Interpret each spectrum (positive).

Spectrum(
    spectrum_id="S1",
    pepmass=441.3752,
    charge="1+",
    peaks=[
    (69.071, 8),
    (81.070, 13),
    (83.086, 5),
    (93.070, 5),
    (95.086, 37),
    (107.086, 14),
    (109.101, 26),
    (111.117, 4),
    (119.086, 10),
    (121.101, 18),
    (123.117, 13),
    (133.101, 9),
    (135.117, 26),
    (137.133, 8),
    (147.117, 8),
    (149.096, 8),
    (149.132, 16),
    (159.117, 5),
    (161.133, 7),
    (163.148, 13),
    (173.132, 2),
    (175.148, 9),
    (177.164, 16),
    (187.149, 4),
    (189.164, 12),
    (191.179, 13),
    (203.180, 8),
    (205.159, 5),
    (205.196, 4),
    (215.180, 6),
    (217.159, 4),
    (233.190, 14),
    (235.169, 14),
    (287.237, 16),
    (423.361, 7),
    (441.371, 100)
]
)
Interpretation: By mass alone: 173.132 C13H17+, 163.148 C12H19+, 161.133 C12H17+, 159.117 C12H15+, 149.132 C11H17+, 149.096 C10H13O+, 147.117 C11H15+, 137.133 C10H17+, 133.101 C10H13+, 123.117 C9H15+, 119.086 C9H11+, 111.117 C8H15+, 109.101 C8H13+, 107.086 C8H11+, 95.086 C7H11+, 93.070 C7H9+, 83.086 C6H11+, 81.070 C6H9+, 69.071 C5H9+. RT = 8.2 min

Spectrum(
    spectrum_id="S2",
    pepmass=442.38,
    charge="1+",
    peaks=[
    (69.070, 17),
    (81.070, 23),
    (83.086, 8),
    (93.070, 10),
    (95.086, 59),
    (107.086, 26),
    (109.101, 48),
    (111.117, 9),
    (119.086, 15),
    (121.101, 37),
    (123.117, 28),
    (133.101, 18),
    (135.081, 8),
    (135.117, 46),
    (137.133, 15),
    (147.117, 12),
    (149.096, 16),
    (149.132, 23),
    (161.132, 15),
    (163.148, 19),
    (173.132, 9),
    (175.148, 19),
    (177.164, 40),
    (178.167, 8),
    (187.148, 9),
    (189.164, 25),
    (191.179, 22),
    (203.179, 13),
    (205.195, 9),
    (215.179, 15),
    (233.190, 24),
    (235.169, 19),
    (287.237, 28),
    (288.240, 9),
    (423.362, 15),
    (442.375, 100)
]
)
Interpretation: By mass alone: 173.132 C13H17+, 163.148 C12H19+, 161.132 C12H17+, 149.132 C11H17+, 149.096 C10H13O+, 147.117 C11H15+, 137.133 C10H17+, 135.081 C9H11O+, 133.101 C10H13+, 123.117 C9H15+, 119.086 C9H11+, 111.117 C8H15+, 109.101 C8H13+, 107.086 C8H11+, 95.086 C7H11+, 93.070 C7H9+, 83.086 C6H11+, 81.070 C6H9+, 69.070 C5H9+. RT = 8.3 min

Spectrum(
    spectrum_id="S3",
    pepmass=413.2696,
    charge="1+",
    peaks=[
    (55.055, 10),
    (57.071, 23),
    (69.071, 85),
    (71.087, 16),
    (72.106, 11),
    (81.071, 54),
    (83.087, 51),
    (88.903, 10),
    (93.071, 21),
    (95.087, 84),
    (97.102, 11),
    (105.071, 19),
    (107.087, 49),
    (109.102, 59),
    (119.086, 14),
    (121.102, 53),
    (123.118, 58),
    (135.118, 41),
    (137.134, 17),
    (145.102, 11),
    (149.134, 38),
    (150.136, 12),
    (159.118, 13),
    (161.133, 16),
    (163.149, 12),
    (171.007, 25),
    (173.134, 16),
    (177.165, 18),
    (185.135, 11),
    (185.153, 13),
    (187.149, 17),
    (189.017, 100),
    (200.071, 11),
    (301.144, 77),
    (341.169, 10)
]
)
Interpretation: By mass alone: 161.133 C12H17+, 145.102 C11H13+, 119.086 C9H11+, 109.102 C8H13+, 97.102 C7H13+. RT = 8.3 min

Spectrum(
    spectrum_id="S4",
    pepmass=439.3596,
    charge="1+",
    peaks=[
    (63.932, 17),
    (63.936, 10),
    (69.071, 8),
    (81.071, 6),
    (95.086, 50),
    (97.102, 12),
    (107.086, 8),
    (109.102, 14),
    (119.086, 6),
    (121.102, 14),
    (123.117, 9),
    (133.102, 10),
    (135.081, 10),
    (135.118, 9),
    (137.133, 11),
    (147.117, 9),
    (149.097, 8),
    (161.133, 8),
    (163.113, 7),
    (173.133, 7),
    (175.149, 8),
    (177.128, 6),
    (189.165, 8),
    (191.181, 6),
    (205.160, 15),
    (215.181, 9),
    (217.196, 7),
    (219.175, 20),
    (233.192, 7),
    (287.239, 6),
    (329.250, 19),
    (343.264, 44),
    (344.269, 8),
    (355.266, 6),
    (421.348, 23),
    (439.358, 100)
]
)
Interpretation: By mass alone: 173.133 C13H17+, 163.113 C11H15O+, 161.133 C12H17+, 149.097 C10H13O+, 147.117 C11H15+, 137.133 C10H17+, 135.081 C9H11O+, 133.102 C10H13+, 123.117 C9H15+, 119.086 C9H11+, 109.102 C8H13+, 97.102 C7H13+, 95.086 C7H11+. RT = 8.3 min

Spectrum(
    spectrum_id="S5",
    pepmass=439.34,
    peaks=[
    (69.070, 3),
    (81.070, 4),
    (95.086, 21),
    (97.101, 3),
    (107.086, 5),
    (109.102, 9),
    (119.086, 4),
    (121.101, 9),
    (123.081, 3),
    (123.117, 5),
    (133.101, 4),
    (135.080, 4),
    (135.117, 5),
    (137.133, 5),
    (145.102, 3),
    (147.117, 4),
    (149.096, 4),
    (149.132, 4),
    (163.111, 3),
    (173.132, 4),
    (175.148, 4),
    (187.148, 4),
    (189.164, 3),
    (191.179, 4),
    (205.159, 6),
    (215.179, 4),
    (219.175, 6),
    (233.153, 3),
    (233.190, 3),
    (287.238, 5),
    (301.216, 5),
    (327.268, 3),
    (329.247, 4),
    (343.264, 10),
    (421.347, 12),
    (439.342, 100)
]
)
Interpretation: By mass alone: 173.132 C13H17+, 147.117 C11H15+, 145.102 C11H13+, 137.133 C10H17+, 133.101 C10H13+, 123.117 C9H15+, 123.081 C8H11O+, 119.086 C9H11+, 109.102 C8H13+, 107.086 C8H11+, 97.101 C7H13+, 95.086 C7H11+, 81.070 C6H9+, 69.070 C5H9+. RT = 8.3 min

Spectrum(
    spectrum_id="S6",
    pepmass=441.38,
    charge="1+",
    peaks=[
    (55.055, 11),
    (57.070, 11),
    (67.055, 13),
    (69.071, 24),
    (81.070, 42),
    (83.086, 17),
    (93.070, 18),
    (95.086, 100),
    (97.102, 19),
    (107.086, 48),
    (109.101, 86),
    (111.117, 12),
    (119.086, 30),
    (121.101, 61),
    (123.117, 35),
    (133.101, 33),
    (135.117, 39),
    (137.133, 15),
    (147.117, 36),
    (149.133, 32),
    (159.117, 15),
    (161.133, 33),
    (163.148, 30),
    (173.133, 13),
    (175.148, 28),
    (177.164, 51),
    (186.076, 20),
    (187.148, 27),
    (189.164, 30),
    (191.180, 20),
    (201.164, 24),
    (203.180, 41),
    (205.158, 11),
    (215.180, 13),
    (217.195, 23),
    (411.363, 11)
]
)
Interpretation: By mass alone: 173.133 C13H17+, 163.148 C12H19+, 161.133 C12H17+, 159.117 C12H15+, 149.133 C11H17+, 147.117 C11H15+, 137.133 C10H17+, 133.101 C10H13+, 123.117 C9H15+, 119.086 C9H11+, 111.117 C8H15+, 109.101 C8H13+, 107.086 C8H11+, 97.102 C7H13+, 95.086 C7H11+, 93.070 C7H9+, 83.086 C6H11+, 81.070 C6H9+, 69.071 C5H9+, 67.055 C5H7+, 57.070 C4H9+, 55.055 C4H7+. RT = 8.4 min

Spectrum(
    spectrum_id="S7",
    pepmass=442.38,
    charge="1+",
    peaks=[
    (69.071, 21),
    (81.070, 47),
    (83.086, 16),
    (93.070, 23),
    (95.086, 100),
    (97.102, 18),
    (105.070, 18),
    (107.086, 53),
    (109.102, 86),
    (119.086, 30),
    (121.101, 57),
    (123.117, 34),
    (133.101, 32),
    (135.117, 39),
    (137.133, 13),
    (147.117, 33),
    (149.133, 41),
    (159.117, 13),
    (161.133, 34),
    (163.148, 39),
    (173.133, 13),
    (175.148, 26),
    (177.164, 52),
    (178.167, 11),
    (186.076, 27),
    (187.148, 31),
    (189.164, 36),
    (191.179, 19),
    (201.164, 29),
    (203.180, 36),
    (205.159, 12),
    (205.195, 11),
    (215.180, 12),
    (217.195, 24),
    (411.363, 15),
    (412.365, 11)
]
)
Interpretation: By mass alone: 173.133 C13H17+, 163.148 C12H19+, 161.133 C12H17+, 159.117 C12H15+, 149.133 C11H17+, 147.117 C11H15+, 137.133 C10H17+, 133.101 C10H13+, 123.117 C9H15+, 119.086 C9H11+, 109.102 C8H13+, 107.086 C8H11+, 105.070 C8H9+, 97.102 C7H13+, 95.086 C7H11+, 93.070 C7H9+, 83.086 C6H11+, 81.070 C6H9+, 69.071 C5H9+. RT = 8.4 min

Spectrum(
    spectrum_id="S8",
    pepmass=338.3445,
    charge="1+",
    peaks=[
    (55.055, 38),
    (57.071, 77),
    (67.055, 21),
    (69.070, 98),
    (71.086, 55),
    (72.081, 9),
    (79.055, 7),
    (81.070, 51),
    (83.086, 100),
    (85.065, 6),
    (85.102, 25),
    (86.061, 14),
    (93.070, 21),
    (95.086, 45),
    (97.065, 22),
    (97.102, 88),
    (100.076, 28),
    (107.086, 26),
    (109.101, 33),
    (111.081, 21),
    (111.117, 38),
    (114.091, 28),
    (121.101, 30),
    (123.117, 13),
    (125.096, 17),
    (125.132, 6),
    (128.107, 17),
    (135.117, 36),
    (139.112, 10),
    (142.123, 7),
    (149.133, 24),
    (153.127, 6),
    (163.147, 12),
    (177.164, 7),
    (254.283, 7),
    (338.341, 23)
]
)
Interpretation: By mass alone: 128.107 C7H14NO+, 125.132 C9H17+, 125.096 C8H13O+, 123.117 C9H15+, 114.091 C6H12NO+, 111.117 C8H15+, 111.081 C7H11O+, 109.101 C8H13+, 107.086 C8H11+, 100.076 C5H10NO+, 97.102 C7H13+, 97.065 C6H9O+, 95.086 C7H11+, 93.070 C7H9+, 86.061 C4H8NO+, 85.102 C6H13+, 85.065 C5H9O+, 83.086 C6H11+, 81.070 C6H9+, 79.055 C6H7+, 72.081 C4H10N+, 71.086 C5H11+, 69.070 C5H9+, 67.055 C5H7+, 57.071 C4H9+, 55.055 C4H7+. RT = 8.4 min

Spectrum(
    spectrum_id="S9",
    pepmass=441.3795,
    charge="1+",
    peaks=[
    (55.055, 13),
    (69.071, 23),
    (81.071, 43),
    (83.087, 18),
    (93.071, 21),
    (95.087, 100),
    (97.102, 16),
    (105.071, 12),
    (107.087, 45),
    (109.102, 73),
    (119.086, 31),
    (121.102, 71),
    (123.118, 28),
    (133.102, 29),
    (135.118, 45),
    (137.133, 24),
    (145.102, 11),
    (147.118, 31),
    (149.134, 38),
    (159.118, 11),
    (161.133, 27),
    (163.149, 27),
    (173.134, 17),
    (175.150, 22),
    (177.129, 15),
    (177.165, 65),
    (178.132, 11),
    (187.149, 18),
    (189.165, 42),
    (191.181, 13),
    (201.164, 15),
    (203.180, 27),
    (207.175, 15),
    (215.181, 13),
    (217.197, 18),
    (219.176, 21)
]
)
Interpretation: By mass alone: 163.149 C12H19+, 161.133 C12H17+, 147.118 C11H15+, 145.102 C11H13+, 137.133 C10H17+, 123.118 C9H15+, 119.086 C9H11+, 97.102 C7H13+. RT = 8.5 min

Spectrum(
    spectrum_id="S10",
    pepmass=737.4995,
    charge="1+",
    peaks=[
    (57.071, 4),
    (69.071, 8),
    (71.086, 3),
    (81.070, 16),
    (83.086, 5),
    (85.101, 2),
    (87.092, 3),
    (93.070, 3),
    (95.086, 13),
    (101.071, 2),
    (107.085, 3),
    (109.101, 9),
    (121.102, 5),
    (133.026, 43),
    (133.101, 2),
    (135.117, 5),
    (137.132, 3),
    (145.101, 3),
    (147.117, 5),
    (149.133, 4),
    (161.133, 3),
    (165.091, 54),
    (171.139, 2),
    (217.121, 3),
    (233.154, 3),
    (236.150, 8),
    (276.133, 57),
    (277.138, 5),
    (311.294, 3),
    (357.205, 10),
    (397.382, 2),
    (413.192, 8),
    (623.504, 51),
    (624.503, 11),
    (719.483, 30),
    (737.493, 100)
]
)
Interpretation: By mass alone: 149.133 C11H17+, 147.117 C11H15+, 145.101 C11H13+, 109.101 C8H13+, 95.086 C7H11+, 93.070 C7H9+, 87.092 C4H11N2+, 83.086 C6H11+, 81.070 C6H9+, 69.071 C5H9+, 57.071 C4H9+. RT = 8.5 min

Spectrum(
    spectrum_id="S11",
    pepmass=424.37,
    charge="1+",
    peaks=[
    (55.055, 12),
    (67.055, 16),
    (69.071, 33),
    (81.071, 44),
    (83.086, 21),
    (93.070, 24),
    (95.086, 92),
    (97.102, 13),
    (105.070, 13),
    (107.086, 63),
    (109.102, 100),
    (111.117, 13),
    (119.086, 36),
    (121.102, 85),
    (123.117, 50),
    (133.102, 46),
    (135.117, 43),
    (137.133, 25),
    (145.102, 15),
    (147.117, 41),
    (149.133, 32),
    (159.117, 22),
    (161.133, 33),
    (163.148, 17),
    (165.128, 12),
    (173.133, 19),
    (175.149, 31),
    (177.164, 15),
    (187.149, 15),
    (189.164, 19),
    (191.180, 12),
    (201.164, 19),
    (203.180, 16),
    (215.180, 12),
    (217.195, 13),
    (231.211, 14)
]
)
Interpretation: By mass alone: 173.133 C13H17+, 165.128 C11H17O+, 163.148 C12H19+, 161.133 C12H17+, 159.117 C12H15+, 149.133 C11H17+, 147.117 C11H15+, 145.102 C11H13+, 137.133 C10H17+, 133.102 C10H13+, 123.117 C9H15+, 119.086 C9H11+, 111.117 C8H15+, 109.102 C8H13+, 107.086 C8H11+, 105.070 C8H9+, 97.102 C7H13+, 95.086 C7H11+, 93.070 C7H9+, 83.086 C6H11+, 81.071 C6H9+, 69.071 C5H9+, 67.055 C5H7+, 55.055 C4H7+. RT = 8.5 min

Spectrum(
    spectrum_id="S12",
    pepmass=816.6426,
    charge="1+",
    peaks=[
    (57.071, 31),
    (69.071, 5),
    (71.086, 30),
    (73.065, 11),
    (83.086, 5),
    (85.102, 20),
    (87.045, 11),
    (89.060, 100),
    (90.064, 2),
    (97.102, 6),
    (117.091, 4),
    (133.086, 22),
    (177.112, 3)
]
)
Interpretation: By mass alone: 133.086 C6H13O3+, 97.102 C7H13+, 89.060 C4H9O2+, 87.045 C4H7O2+, 85.102 C6H13+, 73.065 C4H9O+, 71.086 C5H11+, 69.071 C5H9+. Commonly read as 133.086 (polyethylene glycol unit), 89.060 (polyethylene glycol unit), though other structures fit. RT = 8.6 min

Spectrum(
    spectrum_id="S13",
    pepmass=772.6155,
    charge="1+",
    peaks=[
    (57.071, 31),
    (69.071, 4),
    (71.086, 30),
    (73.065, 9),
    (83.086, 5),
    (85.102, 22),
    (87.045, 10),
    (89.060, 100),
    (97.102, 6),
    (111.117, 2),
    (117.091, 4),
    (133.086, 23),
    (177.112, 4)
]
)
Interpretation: By mass alone: 133.086 C6H13O3+, 97.102 C7H13+, 89.060 C4H9O2+, 87.045 C4H7O2+, 85.102 C6H13+, 73.065 C4H9O+, 71.086 C5H11+, 57.071 C4H9+. Commonly read as 133.086 (polyethylene glycol unit), 89.060 (polyethylene glycol unit), though other structures fit. RT = 8.6 min

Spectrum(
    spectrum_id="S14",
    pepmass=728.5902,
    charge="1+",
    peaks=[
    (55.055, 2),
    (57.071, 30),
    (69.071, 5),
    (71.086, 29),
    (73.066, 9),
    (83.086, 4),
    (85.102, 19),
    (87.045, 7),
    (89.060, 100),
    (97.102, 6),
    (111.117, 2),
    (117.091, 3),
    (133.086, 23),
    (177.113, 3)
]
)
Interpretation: By mass alone: 133.086 C6H13O3+, 97.102 C7H13+, 89.060 C4H9O2+, 87.045 C4H7O2+, 85.102 C6H13+, 73.066 C4H9O+, 71.086 C5H11+. Commonly read as 133.086 (polyethylene glycol unit), 89.060 (polyethylene glycol unit), though other structures fit. RT = 8.6 min

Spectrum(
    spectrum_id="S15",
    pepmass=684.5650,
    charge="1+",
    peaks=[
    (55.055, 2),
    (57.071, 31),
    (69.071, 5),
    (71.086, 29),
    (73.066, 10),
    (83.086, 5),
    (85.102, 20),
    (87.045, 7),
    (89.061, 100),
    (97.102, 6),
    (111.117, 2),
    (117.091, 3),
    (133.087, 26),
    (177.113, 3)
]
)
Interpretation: By mass alone: 133.087 C6H13O3+, 97.102 C7H13+, 89.061 C4H9O2+, 87.045 C4H7O2+, 83.086 C6H11+. Commonly read as 133.087 (polyethylene glycol unit), 89.061 (polyethylene glycol unit), though other structures fit. RT = 8.6 min

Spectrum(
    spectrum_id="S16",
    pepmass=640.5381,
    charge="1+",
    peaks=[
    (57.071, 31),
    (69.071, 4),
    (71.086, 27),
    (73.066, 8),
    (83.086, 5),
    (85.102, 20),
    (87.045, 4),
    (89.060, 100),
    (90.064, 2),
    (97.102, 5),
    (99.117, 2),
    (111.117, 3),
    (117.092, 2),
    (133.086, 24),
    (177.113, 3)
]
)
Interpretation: By mass alone: 133.086 C6H13O3+, 97.102 C7H13+, 89.060 C4H9O2+, 85.102 C6H13+, 83.086 C6H11+, 73.066 C4H9O+, 71.086 C5H11+. Commonly read as 133.086 (polyethylene glycol unit), 89.060 (polyethylene glycol unit), though other structures fit. RT = 8.6 min

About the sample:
Sample origin: Euphorbiaceae
Mass spectrometer: Q-Exactive Plus
Preparation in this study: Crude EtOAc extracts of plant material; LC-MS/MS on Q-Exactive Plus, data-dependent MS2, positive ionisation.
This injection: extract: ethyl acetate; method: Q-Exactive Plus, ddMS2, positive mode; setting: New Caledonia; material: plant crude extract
Project: New Caledonian Euphorbiaceae part2
